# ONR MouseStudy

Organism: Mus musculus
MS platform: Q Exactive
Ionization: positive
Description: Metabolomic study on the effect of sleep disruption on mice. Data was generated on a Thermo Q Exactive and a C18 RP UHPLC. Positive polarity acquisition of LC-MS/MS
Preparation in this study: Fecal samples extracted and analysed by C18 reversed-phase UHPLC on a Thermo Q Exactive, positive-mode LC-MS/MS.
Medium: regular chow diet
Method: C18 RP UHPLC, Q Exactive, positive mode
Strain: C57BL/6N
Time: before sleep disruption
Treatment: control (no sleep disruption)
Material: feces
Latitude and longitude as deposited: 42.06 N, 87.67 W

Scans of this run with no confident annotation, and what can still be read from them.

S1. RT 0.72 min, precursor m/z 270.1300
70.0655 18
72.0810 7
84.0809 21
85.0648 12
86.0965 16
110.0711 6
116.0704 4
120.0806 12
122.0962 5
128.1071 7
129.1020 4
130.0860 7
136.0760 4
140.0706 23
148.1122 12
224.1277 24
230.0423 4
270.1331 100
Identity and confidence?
Low-mass fragments fit 120.0806 C8H10N+, 116.0704 C5H10NO2+, 86.0965 C5H12N+, 84.0809 C5H10N+, 72.0810 C4H10N+, 70.0655 C4H8N+. Possible markers: 120.0806 (phenylalanine immonium), 86.0965 (leucine or isoleucine immonium), 84.0809 (lysine or pipecolate immonium).

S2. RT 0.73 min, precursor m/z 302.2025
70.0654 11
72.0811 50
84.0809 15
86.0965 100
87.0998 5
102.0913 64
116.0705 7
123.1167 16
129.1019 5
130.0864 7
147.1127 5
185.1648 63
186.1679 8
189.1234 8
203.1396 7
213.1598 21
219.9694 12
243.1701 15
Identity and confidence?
Low-mass fragments fit 86.0965 C5H12N+, 84.0809 C5H10N+, 72.0811 C4H10N+, 70.0654 C4H8N+. Possible markers: 86.0965 (leucine or isoleucine immonium).

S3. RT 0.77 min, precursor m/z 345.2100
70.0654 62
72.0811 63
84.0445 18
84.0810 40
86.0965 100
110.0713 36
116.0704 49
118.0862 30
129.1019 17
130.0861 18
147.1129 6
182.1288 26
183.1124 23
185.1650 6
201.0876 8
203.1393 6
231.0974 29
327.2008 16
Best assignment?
Neutral losses: H2O to 327.2008. Low-mass fragments fit 118.0862 C5H12NO2+, 116.0704 C5H10NO2+, 86.0965 C5H12N+, 84.0810 C5H10N+, 84.0445 C4H6NO+, 72.0811 C4H10N+, 70.0654 C4H8N+. Possible markers: 86.0965 (leucine or isoleucine immonium), 84.0810 (lysine or pipecolate immonium), 84.0445 (glutamate or glutamine fragment).

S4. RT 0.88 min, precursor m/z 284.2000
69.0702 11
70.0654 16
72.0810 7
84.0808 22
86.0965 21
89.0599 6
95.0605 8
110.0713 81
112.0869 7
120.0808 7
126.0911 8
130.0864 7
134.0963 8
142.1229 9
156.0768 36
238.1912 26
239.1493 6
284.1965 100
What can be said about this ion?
Low-mass fragments fit 142.1229 C8H16NO+, 134.0963 C9H12N+, 120.0808 C8H10N+, 86.0965 C5H12N+, 84.0808 C5H10N+, 72.0810 C4H10N+, 70.0654 C4H8N+, 69.0702 C5H9+. Possible markers: 86.0965 (leucine or isoleucine immonium), 84.0808 (lysine or pipecolate immonium), 70.0654 (proline immonium).

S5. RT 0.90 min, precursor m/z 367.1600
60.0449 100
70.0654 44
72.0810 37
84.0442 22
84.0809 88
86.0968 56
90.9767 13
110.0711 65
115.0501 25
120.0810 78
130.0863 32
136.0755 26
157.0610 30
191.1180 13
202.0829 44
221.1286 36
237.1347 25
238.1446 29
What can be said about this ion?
Tentatively Ser-Asn-Phe, NC(=O)CC(NC(=O)C(N)CO)C(=O)NC(Cc1ccccc1)C(=O)O or a related isomer (C16H22N4O6, [M+H]+).
Possible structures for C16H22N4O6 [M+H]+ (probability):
Ser-Asn-Phe, NC(=O)CC(NC(=O)C(N)CO)C(=O)NC(Cc1ccccc1)C(=O)O: 52%
other: 48%
Annotated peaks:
238.1446 = C13H20NO3+
221.1286 = C12H17N2O2+
202.0829 = C7H12N3O4+
191.1180 = C11H15N2O+
157.0610 = C6H9N2O3+
136.0755 = C8H10NO+
130.0863 = C6H12NO2+
120.0810 = C8H10N+
115.0501 = C4H7N2O2+
110.0711 = C5H8N3+
86.0968 = C5H12N+
84.0809 = C5H10N+
84.0442 = C4H6NO+
72.0810 = C4H10N+
70.0654 = C4H8N+
60.0449 = C2H6NO+

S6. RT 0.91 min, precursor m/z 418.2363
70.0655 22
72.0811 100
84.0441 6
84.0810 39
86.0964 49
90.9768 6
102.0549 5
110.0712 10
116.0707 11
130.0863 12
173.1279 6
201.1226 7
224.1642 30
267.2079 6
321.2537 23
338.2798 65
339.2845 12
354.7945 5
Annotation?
Neutral losses: SO3 to 338.2798. Low-mass fragments fit 116.0707 C5H10NO2+, 102.0549 C4H8NO2+, 86.0964 C5H12N+, 84.0810 C5H10N+, 84.0441 C4H6NO+, 72.0811 C4H10N+, 70.0655 C4H8N+. Possible markers: 86.0964 (leucine or isoleucine immonium), 84.0810 (lysine or pipecolate immonium), 70.0655 (proline immonium). Formula candidates: C19H36N3O5S+ (84% of fragment height).

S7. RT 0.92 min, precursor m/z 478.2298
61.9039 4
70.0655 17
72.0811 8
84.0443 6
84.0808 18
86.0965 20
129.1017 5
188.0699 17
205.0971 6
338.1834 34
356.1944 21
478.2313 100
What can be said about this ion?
Low-mass fragments fit 86.0965 C5H12N+, 84.0808 C5H10N+, 84.0443 C4H6NO+, 72.0811 C4H10N+, 70.0655 C4H8N+. Possible markers: 86.0965 (leucine or isoleucine immonium), 84.0808 (lysine or pipecolate immonium), 84.0443 (glutamate or glutamine fragment).

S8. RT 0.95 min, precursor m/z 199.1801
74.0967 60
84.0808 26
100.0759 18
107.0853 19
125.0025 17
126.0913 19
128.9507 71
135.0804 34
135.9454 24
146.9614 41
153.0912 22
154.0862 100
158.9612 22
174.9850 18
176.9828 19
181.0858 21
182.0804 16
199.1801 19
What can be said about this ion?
Composition C11H23N2O+; not identified further. A better scan would help confirm this. Much of the strong signal is not assigned to this ion.

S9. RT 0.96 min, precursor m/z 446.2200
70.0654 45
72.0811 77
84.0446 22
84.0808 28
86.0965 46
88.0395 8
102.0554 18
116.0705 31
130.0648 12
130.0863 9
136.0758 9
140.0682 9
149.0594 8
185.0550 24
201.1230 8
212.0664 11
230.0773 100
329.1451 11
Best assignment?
Low-mass fragments fit 130.0648 C9H8N+, 116.0705 C5H10NO2+, 102.0554 C4H8NO2+, 88.0395 C3H6NO2+, 86.0965 C5H12N+, 84.0808 C5H10N+, 84.0446 C4H6NO+, 72.0811 C4H10N+, 70.0654 C4H8N+. Possible markers: 86.0965 (leucine or isoleucine immonium), 84.0808 (lysine or pipecolate immonium), 84.0446 (glutamate or glutamine fragment).

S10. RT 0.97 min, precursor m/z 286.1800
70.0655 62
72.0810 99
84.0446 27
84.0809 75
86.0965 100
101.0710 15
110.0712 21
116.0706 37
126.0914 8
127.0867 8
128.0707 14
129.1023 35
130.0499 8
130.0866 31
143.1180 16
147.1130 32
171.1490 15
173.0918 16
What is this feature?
Low-mass fragments fit 130.0866 C6H12NO2+, 116.0706 C5H10NO2+, 86.0965 C5H12N+, 84.0809 C5H10N+, 84.0446 C4H6NO+, 72.0810 C4H10N+, 70.0655 C4H8N+. Possible markers: 86.0965 (leucine or isoleucine immonium), 84.0809 (lysine or pipecolate immonium), 84.0446 (glutamate or glutamine fragment). Formula candidates: C18H24NO2+ (61% of fragment height).

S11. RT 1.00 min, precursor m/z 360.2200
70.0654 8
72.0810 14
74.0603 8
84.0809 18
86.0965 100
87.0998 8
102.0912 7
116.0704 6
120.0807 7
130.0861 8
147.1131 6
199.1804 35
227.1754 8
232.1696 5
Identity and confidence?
Low-mass fragments fit 120.0807 C8H10N+, 116.0704 C5H10NO2+, 86.0965 C5H12N+, 84.0809 C5H10N+, 74.0603 C3H8NO+, 72.0810 C4H10N+, 70.0654 C4H8N+. Possible markers: 86.0965 (leucine or isoleucine immonium), 84.0809 (lysine or pipecolate immonium).

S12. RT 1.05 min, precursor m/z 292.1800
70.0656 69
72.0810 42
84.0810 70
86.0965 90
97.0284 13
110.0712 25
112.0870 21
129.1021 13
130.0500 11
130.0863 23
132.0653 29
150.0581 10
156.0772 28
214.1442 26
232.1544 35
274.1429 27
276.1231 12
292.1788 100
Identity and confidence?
Low-mass fragments fit 86.0965 C5H12N+, 84.0810 C5H10N+, 72.0810 C4H10N+, 70.0656 C4H8N+. Possible markers: 86.0965 (leucine or isoleucine immonium), 84.0810 (lysine or pipecolate immonium), 70.0656 (proline immonium). Formula candidates: C19H22N3+ (42% of fragment height).

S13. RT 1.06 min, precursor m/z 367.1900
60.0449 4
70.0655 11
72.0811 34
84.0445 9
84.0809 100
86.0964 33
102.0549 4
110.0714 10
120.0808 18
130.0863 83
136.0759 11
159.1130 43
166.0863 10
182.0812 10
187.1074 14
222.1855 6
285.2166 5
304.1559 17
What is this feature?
Low-mass fragments fit 120.0808 C8H10N+, 86.0964 C5H12N+, 84.0809 C5H10N+, 84.0445 C4H6NO+, 72.0811 C4H10N+, 70.0655 C4H8N+. Possible markers: 120.0808 (phenylalanine immonium), 86.0964 (leucine or isoleucine immonium), 84.0809 (lysine or pipecolate immonium). Formula candidates: C15H31N2O6S+ (96% of fragment height).

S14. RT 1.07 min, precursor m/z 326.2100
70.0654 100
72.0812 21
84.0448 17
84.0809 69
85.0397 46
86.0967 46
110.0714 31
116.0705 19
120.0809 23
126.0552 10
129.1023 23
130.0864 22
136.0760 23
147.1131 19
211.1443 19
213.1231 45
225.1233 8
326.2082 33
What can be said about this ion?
Low-mass fragments fit 136.0760 C8H10NO+, 126.0552 C6H8NO2+, 120.0809 C8H10N+, 116.0705 C5H10NO2+, 86.0967 C5H12N+, 85.0397 C3H5N2O+, 84.0809 C5H10N+, 84.0448 C4H6NO+, 72.0812 C4H10N+, 70.0654 C4H8N+. Possible markers: 136.0760 (tyrosine immonium), 120.0809 (phenylalanine immonium), 86.0967 (leucine or isoleucine immonium).

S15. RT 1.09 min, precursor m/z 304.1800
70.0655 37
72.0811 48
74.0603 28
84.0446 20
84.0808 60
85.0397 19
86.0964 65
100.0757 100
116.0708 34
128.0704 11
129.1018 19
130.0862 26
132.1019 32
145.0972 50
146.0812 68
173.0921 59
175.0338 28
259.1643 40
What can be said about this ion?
Low-mass fragments fit 116.0708 C5H10NO2+, 86.0964 C5H12N+, 85.0397 C3H5N2O+, 84.0808 C5H10N+, 84.0446 C4H6NO+, 74.0603 C3H8NO+, 72.0811 C4H10N+, 70.0655 C4H8N+. Possible markers: 86.0964 (leucine or isoleucine immonium), 84.0808 (lysine or pipecolate immonium), 84.0446 (glutamate or glutamine fragment).
